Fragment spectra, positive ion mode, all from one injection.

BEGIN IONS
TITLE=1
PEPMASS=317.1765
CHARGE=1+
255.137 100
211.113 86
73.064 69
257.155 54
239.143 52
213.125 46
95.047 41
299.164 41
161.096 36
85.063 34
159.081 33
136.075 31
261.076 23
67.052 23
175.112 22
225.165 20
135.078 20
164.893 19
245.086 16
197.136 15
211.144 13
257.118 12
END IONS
C19H25O4+; most likely C19H24O4 as [M+H]+. No structure assigned. Eluted at 4.2 min.

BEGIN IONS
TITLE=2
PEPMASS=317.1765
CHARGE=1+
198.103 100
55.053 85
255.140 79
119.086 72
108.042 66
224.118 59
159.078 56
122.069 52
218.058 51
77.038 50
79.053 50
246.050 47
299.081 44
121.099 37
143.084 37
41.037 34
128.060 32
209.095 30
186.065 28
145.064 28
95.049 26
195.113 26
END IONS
The ion is C19H25O4+. This scan alone may not settle the call. Eluted at 4.2 min.

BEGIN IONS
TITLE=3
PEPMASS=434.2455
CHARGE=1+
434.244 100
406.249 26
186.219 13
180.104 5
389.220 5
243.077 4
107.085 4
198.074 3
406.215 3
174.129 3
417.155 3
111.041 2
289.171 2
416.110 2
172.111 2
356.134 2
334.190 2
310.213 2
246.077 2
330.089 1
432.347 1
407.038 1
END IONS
Neutral losses: CH3NO to 389.220. Tentative composition C26H32N3O3+. This scan alone may not settle the call. Eluted at 4.2 min.

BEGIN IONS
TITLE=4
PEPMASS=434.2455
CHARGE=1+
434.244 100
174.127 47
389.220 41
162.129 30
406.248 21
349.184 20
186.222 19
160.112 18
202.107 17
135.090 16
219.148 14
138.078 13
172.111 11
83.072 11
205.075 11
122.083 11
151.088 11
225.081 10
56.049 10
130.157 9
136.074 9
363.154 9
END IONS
Neutral losses: CH3NO to 389.220. C26H32N3O3+; most likely C26H31N3O3 as [M+H]+. No structure assigned. This scan alone may not settle the call. Confidence 0.71. Eluted at 4.2 min.

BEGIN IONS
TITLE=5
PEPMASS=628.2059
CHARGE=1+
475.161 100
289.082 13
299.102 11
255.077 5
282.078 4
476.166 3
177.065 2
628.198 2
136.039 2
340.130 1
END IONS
Ranked ion formulas (unconfirmed): C29H35NNaO13+ (100% of fragment height). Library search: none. Eluted at 4.2 min.

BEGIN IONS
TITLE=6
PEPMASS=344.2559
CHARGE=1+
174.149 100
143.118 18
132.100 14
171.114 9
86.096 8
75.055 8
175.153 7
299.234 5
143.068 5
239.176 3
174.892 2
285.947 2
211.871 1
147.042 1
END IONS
Main product ions: 174.149 C9H20NO2+, 143.118 C7H15N2O+. Tentative composition C17H34N3O4+. Confidence 0.51. Eluted at 4.2 min.

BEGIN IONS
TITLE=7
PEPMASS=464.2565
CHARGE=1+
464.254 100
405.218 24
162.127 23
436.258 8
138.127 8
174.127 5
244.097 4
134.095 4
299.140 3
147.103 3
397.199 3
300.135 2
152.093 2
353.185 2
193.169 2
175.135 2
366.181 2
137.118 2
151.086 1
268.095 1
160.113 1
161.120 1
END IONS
Fragments: 436.258 C26H34N3O3+, 174.127 C12H16N+, 162.127 C11H16N+, 138.127 C9H16N+. The ion is C27H34N3O4+. Confidence 0.99. Eluted at 4.2 min.

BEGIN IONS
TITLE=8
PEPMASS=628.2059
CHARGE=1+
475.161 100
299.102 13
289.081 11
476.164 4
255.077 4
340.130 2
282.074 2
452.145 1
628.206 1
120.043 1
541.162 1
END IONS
Ranked ion formulas (unconfirmed): C29H35NNaO13+ (100% of fragment height). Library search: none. Eluted at 4.2 min.

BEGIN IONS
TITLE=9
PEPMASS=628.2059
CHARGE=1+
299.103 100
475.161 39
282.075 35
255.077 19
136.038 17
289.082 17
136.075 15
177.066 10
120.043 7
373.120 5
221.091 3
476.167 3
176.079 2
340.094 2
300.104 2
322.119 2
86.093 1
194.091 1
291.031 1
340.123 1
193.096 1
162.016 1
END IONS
Ranked ion formulas (unconfirmed): C29H35NNaO13+ (98% of fragment height). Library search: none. Eluted at 4.2 min.

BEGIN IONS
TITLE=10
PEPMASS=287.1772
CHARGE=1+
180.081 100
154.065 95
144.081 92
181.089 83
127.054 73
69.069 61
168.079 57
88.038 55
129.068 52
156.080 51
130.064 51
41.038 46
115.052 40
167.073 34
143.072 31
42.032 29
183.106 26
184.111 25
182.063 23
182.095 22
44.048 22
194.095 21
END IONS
C17H23N2O2+; most likely C17H22N2O2 as [M+H]+. No structure assigned. Confidence 0.97. Eluted at 4.2 min.

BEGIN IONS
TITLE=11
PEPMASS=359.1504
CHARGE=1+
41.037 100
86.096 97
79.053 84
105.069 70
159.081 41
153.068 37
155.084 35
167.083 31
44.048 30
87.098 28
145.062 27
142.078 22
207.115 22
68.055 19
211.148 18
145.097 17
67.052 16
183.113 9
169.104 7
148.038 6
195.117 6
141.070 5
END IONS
By mass alone: 155.084 C12H11+, 105.069 C8H9+, 86.096 C5H12N+. Often a marker: 86.096 (leucine or isoleucine immonium); isomers are possible. Formula: undetermined. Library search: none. Eluted at 4.3 min.

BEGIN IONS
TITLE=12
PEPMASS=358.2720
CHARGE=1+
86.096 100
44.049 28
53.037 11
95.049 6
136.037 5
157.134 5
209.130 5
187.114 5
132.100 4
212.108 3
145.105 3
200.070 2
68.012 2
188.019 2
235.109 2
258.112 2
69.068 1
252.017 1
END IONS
C18H36N3O4+; most likely C18H35N3O4 as [M+H]+. No structure assigned. This scan alone may not settle the call. Confidence 0.92. Eluted at 4.3 min.

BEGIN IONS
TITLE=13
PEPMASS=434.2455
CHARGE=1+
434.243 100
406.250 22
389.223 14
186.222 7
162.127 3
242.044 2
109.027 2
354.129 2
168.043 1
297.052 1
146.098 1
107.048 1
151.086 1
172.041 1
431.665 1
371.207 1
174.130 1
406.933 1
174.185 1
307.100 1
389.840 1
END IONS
Tentative composition C26H32N3O3+. This scan alone may not settle the call. Eluted at 4.3 min.

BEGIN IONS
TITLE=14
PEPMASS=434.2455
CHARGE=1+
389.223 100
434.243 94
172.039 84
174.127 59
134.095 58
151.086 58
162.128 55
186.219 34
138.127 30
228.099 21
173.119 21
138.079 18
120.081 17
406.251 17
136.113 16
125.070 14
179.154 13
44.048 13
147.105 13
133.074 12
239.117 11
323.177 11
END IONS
Tentative composition C26H32N3O3+. This scan alone may not settle the call. Confidence 0.77. Eluted at 4.3 min.

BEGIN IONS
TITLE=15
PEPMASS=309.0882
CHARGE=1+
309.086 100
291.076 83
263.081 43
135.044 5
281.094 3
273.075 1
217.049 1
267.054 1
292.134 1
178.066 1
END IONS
Tentatively Flazin, O=C(O)c1cc2c([nH]c3ccccc32)c(-c2ccc(CO)o2)n1 (C17H12N2O4, [M+H]+). Confidence 0.69. Eluted at 4.3 min.
Structure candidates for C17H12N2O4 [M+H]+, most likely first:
  Flazin, O=C(O)c1cc2c([nH]c3ccccc32)c(-c2ccc(CO)o2)n1 (69%)
  Chaetominedione, O=c1[nH]c(=O)c(-c2ccc(CO)o2)c2[nH]c3ccccc3cc1-2 (6%)
  O=C(O)c1ccc2c(=O)n3c(c(O)c2n1)-c1ccccc1CC3 (3%)
  O=C1c2ncccc2-c2[nH]c(=O)c3cc(CO)c(CO)cc3c21 (3%)
  not listed (19%)

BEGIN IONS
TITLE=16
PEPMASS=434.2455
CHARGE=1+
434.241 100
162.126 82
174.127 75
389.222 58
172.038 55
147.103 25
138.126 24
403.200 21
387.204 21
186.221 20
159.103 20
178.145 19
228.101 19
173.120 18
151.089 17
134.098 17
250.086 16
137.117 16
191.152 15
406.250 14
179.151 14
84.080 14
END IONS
Neutral losses: CH5N to 403.200. Tentative composition C26H32N3O3+. This scan alone may not settle the call. Confidence 0.79. Eluted at 4.3 min.

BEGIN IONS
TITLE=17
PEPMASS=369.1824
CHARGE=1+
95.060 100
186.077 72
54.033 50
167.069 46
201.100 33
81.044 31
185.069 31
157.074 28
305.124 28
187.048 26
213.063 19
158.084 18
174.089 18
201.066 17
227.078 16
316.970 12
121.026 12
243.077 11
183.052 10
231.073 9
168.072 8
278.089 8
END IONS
Tentative composition C21H25N2O4+. Confidence 0.59. Eluted at 4.3 min.
Structure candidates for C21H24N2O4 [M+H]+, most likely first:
  COc1ccc2[nH]c3c(c2c1)CCNC3c1cc(OC)c(OC)c(OC)c1 (20%)
  not listed (80%)

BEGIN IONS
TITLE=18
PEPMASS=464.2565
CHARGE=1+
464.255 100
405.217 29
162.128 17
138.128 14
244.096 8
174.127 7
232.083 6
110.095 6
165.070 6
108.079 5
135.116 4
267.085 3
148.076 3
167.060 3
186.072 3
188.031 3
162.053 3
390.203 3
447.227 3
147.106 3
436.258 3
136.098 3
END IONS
Assigned ions: 405.217 C25H29N2O3+, 244.096 C14H14NO3+, 138.128 C9H16N+. Tentative composition C27H34N3O4+. Confidence 0.58. Eluted at 4.3 min.
Structure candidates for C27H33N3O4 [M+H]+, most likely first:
  Paraherquamide b, CN1C(=O)C23CCCN2CC12CC1(C(=O)Nc4c1ccc1c4OC=CC(C)(C)O1)C(C)(C)C2C3 (38%)
  not listed (62%)

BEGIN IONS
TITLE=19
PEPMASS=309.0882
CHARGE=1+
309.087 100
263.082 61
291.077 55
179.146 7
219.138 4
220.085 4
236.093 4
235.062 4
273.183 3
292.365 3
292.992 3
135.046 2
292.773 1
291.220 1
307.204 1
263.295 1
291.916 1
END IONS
The ion is C17H13N2O4+. This scan alone may not settle the call. Eluted at 4.3 min.

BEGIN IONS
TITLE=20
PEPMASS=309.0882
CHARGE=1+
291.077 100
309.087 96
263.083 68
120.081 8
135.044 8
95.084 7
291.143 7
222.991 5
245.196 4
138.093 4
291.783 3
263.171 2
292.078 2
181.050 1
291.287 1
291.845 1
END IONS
Tentative composition C17H13N2O4+. This scan alone may not settle the call. Eluted at 4.4 min.

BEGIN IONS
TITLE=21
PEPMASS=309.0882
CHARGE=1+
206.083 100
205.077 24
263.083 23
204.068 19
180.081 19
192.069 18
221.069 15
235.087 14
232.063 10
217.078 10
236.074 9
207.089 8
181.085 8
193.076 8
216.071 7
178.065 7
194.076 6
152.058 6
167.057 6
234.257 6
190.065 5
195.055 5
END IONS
C17H13N2O4+; most likely C17H12N2O4 as [M+H]+. No structure assigned. This scan alone may not settle the call. Confidence 0.88. Eluted at 4.4 min.
Structure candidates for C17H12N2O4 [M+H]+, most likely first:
  Flazin, O=C(O)c1cc2c([nH]c3ccccc32)c(-c2ccc(CO)o2)n1 (38%)
  Chaetominedione, O=c1[nH]c(=O)c(-c2ccc(CO)o2)c2[nH]c3ccccc3cc1-2 (7%)
  O=C(O)CN1C(=O)c2ccccc2N2C(=O)c3ccccc3C12 (3%)
  not listed (52%)

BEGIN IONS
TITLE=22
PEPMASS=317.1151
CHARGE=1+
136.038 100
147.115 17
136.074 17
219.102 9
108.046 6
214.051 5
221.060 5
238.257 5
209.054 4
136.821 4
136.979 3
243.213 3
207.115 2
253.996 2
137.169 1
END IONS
Tentative composition C16H17N2O5+. Confidence 0.70. Eluted at 4.4 min.

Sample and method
Source: Aspergillus parvulus
Instrument: 6545 Q-TOF LC/MS
This injection: setting: agar plate screening; strain: IBT 22039; medium: malt extract autolysate agar (Oxoid)
Project: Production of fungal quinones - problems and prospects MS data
Tags: Penicillium, quinones, toluquinone, terreic acid, anthraquinones
